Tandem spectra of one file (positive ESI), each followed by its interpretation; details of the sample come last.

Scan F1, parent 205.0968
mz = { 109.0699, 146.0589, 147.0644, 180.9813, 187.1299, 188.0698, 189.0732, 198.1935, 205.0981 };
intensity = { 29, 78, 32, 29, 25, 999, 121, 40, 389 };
ion = ["", "C9H8NO+ (C2H5NO lost)", "", "", "", "C11H10NO2+ (NH3 lost)", "", "", "C11H13N2O2+ precursor"]
Result: Tentatively Tryptophan, NC(Cc1c[nH]c2ccccc12)C(=O)O or a related isomer (C11H12N2O2, [M+H]+). A better scan would help confirm this. Confidence 0.69. Retention time: 48 s.
Candidates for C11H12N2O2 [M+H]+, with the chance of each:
Tryptophan, NC(Cc1c[nH]c2ccccc12)C(=O)O 0.41
none of these 0.59

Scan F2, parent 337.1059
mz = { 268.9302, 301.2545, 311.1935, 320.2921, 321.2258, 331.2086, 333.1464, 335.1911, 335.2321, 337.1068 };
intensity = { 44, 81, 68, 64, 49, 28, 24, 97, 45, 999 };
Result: Ion formula probably C18H18NaO5+. Another ion of the same compound would help confirm this. Retention time: 51 s.

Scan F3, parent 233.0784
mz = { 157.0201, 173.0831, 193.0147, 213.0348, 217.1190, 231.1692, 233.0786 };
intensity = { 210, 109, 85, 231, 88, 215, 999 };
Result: Ion formula probably C11H14NaO4+. A better scan would help confirm this. Retention time: 52 s.

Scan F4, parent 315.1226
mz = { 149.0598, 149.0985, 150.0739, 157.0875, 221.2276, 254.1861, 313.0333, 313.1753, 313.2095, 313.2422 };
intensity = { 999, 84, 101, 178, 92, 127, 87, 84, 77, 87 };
ion = ["C9H9O2+", "", "", "", "", "", "", "", "", ""]
Result: Likely formula C18H18O5 ([M+H]+, ion C18H19O5+). Confidence 0.76. Retention time: 53 s.

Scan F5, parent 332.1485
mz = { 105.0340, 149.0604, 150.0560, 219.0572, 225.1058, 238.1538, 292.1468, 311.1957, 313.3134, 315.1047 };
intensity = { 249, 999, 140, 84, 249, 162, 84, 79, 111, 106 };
ion = ["C7H5O+", "C9H9O2+", "C8H8NO2+", "", "", "", "", "", "", ""]
Result: Ion formula probably C18H22NO5+. Confidence 0.88. Retention time: 54 s.
Candidates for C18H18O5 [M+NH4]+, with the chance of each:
Diethylene glycol dibenzoate, O=C(OCCOCCOC(=O)c1ccccc1)c1ccccc1 0.30
none of these 0.70

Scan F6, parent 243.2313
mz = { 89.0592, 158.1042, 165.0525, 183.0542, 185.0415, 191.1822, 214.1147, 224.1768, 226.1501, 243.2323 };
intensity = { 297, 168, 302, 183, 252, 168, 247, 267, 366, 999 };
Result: Ion formula probably C15H31O2+. A better scan would help confirm this. Retention time: 54 s.

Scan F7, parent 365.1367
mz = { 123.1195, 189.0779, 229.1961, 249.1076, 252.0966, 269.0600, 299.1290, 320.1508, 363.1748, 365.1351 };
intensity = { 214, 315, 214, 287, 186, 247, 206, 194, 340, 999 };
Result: Ion formula probably C20H22NaO5+. Another ion of the same compound would help confirm this. Retention time: 54 s.

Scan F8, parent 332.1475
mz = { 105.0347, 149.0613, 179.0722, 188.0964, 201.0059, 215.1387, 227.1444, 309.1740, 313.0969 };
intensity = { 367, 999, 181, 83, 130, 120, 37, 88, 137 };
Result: The ion is C18H22NO5+. A better scan would help confirm this. Much of the strong signal is not assigned to this ion. Retention time: 55 s.

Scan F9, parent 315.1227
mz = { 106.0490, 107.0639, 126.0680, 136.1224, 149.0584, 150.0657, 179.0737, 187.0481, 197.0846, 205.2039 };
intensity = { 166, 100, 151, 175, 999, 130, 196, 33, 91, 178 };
ion = ["", "", "", "", "C9H9O2+", "", "", "", "", ""]
Result: Ion formula probably C18H19O5+. Confidence 0.59. Retention time: 55 s.
Candidates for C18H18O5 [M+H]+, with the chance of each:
Diethylene glycol dibenzoate, O=C(OCCOCCOC(=O)c1ccccc1)c1ccccc1 0.11
none of these 0.89

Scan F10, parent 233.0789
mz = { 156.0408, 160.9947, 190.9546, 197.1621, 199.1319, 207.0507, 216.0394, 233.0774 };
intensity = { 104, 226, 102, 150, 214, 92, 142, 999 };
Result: Ion formula probably C11H14NaO4+. A better scan would help confirm this. Retention time: 56 s.

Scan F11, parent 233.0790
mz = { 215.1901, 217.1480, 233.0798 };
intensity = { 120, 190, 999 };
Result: Ion formula probably C11H14NaO4+. A better scan would help confirm this. Retention time: 59 s.

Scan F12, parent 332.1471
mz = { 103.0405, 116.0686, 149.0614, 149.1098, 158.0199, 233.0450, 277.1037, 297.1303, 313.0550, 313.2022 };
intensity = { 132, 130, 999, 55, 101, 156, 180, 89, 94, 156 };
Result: Ion formula probably C18H22NO5+. A better scan would help confirm this. Much of the strong signal is not assigned to this ion. Retention time: 61 s.

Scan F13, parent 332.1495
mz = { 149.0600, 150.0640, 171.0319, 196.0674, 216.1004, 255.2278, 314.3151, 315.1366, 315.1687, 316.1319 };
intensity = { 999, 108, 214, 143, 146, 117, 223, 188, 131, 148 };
ion = ["C9H9O2+", "", "", "", "C13H14NO2+", "", "", "", "", ""]
Result: Ion formula probably C18H22NO5+. A better scan would help confirm this. Confidence 0.86. Retention time: 62 s.

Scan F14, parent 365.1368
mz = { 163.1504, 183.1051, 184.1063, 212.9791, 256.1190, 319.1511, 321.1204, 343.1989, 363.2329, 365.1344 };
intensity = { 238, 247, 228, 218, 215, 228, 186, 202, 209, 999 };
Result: Ion formula probably C20H22NaO5+. Another ion of the same compound would help confirm this. Much of the strong signal is not assigned to this ion. Retention time: 63 s.

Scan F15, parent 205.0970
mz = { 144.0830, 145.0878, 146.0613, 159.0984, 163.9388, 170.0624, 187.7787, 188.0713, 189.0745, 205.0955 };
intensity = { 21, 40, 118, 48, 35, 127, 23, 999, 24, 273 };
ion = ["", "", "C9H8NO+ (C2H5NO lost)", "", "", "", "", "C11H10NO2+ (NH3 lost)", "", "C11H13N2O2+ precursor"]
Result: [M+H]+ of C11H12N2O2, probably Tryptophan, NC(Cc1c[nH]c2ccccc12)C(=O)O. Confidence 0.77. Retention time: 65 s.
Candidates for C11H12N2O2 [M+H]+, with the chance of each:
Tryptophan, NC(Cc1c[nH]c2ccccc12)C(=O)O 0.77
none of these 0.23

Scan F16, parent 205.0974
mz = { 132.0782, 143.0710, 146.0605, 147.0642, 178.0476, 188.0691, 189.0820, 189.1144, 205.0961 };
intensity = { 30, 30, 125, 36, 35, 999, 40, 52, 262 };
ion = ["", "", "C9H8NO+ (C2H5NO lost)", "", "", "C11H10NO2+ (NH3 lost)", "", "", "C11H13N2O2+ precursor"]
Result: [M+H]+ of C11H12N2O2, probably Tryptophan, NC(Cc1c[nH]c2ccccc12)C(=O)O. Confidence 0.80. Retention time: 74 s.
Candidates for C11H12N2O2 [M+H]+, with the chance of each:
Tryptophan, NC(Cc1c[nH]c2ccccc12)C(=O)O 0.80
none of these 0.20

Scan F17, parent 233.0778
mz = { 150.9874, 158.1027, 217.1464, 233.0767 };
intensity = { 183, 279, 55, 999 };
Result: Ion formula probably C11H14NaO4+. A better scan would help confirm this. Retention time: 77 s.

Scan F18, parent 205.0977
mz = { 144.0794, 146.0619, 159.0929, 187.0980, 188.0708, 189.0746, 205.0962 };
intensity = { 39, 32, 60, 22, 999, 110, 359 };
ion = ["", "", "C10H11N2+ tryptophan immonium", "", "C11H10NO2+ (NH3 lost)", "", "C11H13N2O2+ precursor"]
Result: [M+H]+ of C11H12N2O2, probably Tryptophan, NC(Cc1c[nH]c2ccccc12)C(=O)O. Confidence 0.78. Retention time: 81 s.
Candidates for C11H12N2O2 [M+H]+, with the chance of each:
Tryptophan, NC(Cc1c[nH]c2ccccc12)C(=O)O 0.78
none of these 0.22

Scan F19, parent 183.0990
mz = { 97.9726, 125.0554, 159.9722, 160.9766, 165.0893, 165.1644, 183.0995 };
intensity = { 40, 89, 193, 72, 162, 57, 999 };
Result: Ion formula probably C6H11N6O+. A better scan would help confirm this. Retention time: 83 s.

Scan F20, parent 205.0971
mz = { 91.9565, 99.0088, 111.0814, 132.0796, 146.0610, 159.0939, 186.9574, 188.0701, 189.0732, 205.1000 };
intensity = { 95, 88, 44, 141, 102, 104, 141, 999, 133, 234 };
ion = ["", "", "C7H11O+ (C4H2N2O lost)", "C9H10N+ (piece *Cc1c[nH]c2ccccc12)", "C9H8NO+ (C2H5NO lost)", "", "", "C11H10NO2+ (NH3 lost)", "", ""]
Result: [M+H]+ of C11H12N2O2, probably Tryptophan, NC(Cc1c[nH]c2ccccc12)C(=O)O. Confidence 0.75. Retention time: 88 s.
Candidates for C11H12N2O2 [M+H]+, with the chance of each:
Tryptophan, NC(Cc1c[nH]c2ccccc12)C(=O)O 0.75
none of these 0.25

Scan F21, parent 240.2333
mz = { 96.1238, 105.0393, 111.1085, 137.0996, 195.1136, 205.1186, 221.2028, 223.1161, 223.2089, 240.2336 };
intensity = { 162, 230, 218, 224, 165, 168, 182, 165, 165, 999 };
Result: Ion formula probably C15H30NO+. A better scan would help confirm this. Much of the strong signal is not assigned to this ion. Retention time: 93 s.

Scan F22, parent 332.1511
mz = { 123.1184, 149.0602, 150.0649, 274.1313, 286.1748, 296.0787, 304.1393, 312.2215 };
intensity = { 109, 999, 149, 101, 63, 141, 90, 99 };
ion = ["", "C9H9O2+", "", "", "", "", "", ""]
Result: Ion formula probably C18H22NO5+. A better scan would help confirm this. Confidence 0.82. Retention time: 94 s.
Candidates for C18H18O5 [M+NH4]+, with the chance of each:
Diethylene glycol dibenzoate, O=C(OCCOCCOC(=O)c1ccccc1)c1ccccc1 0.29
none of these 0.71

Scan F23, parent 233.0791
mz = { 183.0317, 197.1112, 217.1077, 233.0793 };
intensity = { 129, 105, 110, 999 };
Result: Ion formula probably C11H14NaO4+. A better scan would help confirm this. Retention time: 94 s.

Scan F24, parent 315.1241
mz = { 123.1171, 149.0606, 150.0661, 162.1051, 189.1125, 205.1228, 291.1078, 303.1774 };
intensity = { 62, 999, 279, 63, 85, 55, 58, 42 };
ion = ["", "C9H9O2+", "", "", "", "", "", ""]
Result: Tentatively Diethylene glycol dibenzoate, O=C(OCCOCCOC(=O)c1ccccc1)c1ccccc1 (C18H18O5, [M+H]+). A better scan would help confirm this. Confidence 0.63. Retention time: 94 s.
Candidates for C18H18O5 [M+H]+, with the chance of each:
Diethylene glycol dibenzoate, O=C(OCCOCCOC(=O)c1ccccc1)c1ccccc1 0.63
none of these 0.37

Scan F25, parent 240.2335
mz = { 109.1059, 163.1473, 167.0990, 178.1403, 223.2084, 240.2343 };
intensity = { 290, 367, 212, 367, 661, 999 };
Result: Ion formula probably C15H30NO+. A better scan would help confirm this. Retention time: 95 s.

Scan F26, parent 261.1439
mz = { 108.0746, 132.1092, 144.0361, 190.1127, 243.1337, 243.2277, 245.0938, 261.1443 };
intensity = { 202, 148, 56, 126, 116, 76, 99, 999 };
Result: The ion is C11H21N2O5+. A better scan would help confirm this. Retention time: 96 s.

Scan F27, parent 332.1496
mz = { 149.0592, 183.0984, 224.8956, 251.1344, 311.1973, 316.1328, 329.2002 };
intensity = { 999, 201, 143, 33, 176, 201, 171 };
ion = ["C9H9O2+", "", "", "", "", "", ""]
Result: Ion formula probably C18H22NO5+. Confidence 0.73. Retention time: 96 s.

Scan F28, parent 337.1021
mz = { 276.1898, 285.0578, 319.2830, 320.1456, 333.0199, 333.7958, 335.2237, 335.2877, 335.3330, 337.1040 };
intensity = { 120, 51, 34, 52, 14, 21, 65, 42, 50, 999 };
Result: Ion formula probably C18H18NaO5+. Another ion of the same compound would help confirm this. Retention time: 99 s.

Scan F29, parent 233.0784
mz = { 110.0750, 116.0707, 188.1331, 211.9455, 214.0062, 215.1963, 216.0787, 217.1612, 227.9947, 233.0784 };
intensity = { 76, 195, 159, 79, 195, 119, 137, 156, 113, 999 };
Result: Ion formula probably C11H14NaO4+. A better scan would help confirm this. Retention time: 104 s.

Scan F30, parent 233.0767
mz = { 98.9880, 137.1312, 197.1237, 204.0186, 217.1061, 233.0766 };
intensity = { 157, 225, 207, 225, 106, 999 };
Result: Ion formula probably C11H14NaO4+. A better scan would help confirm this. Retention time: 105 s.

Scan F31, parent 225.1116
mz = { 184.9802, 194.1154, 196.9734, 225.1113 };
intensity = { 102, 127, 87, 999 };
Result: Ion formula probably C12H17O4+. A better scan would help confirm this. Retention time: 115 s.

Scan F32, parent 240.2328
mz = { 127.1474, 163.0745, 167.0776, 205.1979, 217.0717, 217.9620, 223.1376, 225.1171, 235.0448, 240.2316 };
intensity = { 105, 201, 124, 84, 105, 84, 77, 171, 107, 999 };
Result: Ion formula probably C15H30NO+. A better scan would help confirm this. Retention time: 117 s.

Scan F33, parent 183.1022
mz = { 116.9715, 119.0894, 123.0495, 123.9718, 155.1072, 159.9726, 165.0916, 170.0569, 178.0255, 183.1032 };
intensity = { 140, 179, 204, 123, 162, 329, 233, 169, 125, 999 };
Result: The ion is C10H15O3+. A better scan would help confirm this. Retention time: 121 s.

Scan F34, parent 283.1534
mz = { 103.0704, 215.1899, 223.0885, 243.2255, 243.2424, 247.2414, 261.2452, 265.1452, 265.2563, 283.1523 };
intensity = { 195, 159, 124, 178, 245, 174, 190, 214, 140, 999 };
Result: Ion formula probably C15H23O5+. A better scan would help confirm this. Much of the strong signal is not assigned to this ion. Retention time: 121 s.

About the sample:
Sample origin: Homo sapiens
Acquired on: maXis
Preparation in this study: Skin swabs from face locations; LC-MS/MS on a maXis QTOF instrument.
Treatment: Colgate facial cleanser
Material: facial skin swab
Time: day 1, 24 hours after first use
Study: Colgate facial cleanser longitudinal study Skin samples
